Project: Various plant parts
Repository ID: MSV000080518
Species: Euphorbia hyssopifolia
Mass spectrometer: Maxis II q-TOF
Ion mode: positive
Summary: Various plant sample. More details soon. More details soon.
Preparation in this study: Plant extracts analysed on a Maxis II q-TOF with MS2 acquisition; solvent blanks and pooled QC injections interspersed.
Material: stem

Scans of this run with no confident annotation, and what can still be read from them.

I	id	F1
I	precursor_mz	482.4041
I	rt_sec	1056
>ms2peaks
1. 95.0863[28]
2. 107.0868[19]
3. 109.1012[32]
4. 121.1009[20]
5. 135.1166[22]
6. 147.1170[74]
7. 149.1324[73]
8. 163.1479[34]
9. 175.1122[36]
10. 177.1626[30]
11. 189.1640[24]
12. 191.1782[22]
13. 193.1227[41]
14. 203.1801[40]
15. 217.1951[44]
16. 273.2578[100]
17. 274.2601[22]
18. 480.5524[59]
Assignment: Likely formula C32H48O2 ([M+NH4]+, ion C32H52NO2+).
Fragment ions: 273.2578 C20H33+; 217.1951 C16H25+; 203.1801 C15H23+; 193.1227 C12H17O2+; 189.1640 C14H21+; 175.1122 C12H15O+; 163.1479 C12H19+; 135.1166 C10H15+; 109.1012 C8H13+; 95.0863 C7H11+

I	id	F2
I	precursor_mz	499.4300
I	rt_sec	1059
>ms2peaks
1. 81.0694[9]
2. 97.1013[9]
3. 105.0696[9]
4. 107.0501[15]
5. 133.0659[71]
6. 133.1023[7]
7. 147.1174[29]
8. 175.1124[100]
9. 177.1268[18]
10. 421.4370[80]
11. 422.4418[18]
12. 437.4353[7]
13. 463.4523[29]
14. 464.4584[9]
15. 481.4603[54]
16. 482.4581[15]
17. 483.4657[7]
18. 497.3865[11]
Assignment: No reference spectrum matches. No formula scored well. Low-mass fragments fit 105.0696 C8H9+, 97.1013 C7H13+, 81.0694 C6H9+.

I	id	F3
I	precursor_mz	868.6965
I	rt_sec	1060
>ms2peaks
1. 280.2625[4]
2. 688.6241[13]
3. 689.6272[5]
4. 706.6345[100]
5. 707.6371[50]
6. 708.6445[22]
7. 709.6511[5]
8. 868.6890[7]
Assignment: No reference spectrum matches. No formula scored well. Losses from the precursor: C6H10O5 to 706.6345, C6H12O6 to 688.6241.

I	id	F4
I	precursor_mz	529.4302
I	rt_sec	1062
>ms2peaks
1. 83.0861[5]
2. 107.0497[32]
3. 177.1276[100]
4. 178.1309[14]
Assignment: Tentative composition C34H57O4+. Another ion of the same compound would help confirm this.
Fragment ions: 177.1276 C12H17O+; 107.0497 C7H7O+; 83.0861 C6H11+

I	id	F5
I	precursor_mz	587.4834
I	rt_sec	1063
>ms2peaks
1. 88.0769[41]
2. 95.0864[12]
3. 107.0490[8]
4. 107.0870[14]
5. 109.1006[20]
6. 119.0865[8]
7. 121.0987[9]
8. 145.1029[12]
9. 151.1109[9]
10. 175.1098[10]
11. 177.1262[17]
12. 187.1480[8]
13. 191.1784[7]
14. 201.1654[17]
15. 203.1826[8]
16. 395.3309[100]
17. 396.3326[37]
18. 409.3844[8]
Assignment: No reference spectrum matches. No formula scored well. Low-mass fragments fit 109.1006 C8H13+.

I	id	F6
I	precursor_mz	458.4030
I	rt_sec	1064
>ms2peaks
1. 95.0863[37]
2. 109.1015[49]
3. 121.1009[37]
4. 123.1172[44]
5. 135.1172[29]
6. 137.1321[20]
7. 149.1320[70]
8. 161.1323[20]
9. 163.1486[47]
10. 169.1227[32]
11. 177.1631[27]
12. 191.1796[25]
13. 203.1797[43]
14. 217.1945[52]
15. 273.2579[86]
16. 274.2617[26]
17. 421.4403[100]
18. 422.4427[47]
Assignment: Likely formula C30H48O2 ([M+NH4]+, ion C30H52NO2+).
Fragment ions: 273.2579 C20H33+; 217.1945 C16H25+; 203.1797 C15H23+; 191.1796 C14H23+; 177.1631 C13H21+; 169.1227 C10H17O2+; 163.1486 C12H19+; 161.1323 C12H17+; 137.1321 C10H17+; 135.1172 C10H15+; 123.1172 C9H15+; 109.1015 C8H13+; 95.0863 C7H11+

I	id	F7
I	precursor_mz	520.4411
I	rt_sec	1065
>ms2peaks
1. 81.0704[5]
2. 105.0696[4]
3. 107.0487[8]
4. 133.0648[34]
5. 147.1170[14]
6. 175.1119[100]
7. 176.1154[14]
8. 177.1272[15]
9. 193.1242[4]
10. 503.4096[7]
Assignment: Likely formula C32H54O4 ([M+NH4]+, ion C32H58NO4+).
Fragment ions: 503.4096 C32H55O4+; 177.1272 C12H17O+; 175.1119 C12H15O+; 133.0648 C9H9O+; 107.0487 C7H7O+; 105.0696 C8H9+; 81.0704 C6H9+

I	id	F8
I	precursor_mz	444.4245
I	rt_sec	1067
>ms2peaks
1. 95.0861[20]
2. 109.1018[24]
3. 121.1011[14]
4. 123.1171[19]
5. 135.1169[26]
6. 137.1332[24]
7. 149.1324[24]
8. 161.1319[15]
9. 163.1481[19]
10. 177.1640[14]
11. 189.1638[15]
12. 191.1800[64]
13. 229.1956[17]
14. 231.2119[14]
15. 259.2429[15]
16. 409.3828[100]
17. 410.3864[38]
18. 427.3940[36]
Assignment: Likely formula C30H50O ([M+NH4]+, ion C30H54NO+).
Fragment ions: 427.3940 C30H51O+; 409.3828 C30H49+; 259.2429 C19H31+; 231.2119 C17H27+; 229.1956 C17H25+; 191.1800 C14H23+; 189.1638 C14H21+; 177.1640 C13H21+; 163.1481 C12H19+; 161.1319 C12H17+; 137.1332 C10H17+; 135.1169 C10H15+; 123.1171 C9H15+; 109.1018 C8H13+; 95.0861 C7H11+
